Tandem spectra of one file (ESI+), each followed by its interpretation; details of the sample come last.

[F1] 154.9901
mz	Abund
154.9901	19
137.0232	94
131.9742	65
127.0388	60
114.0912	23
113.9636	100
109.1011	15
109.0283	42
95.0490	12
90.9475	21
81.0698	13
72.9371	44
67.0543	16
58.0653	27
Likely iron adduct ion: FeC4H7N2O+. Elutes at 222 s.

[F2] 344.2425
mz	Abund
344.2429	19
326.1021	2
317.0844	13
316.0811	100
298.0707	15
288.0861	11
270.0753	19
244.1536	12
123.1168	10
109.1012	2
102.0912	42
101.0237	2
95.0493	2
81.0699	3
Composition C18H34NO5+; not identified further. This scan alone may not settle the call. Some main peaks are unassigned, so the spectrum may be mixed. Elutes at 226 s.

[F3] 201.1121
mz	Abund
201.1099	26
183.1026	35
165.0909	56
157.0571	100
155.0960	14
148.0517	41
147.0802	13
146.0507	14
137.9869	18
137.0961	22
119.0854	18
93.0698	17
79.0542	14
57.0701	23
Ion C10H17O4+, likely [M+H]+ of C10H16O4; structure open. Elutes at 226 s.

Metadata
Acquired on: Q Exactive
Method: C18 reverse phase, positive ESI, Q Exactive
Run type: standard
Extract: ethyl acetate
Project: Chemical and Genetic Fungal Diversity
Repository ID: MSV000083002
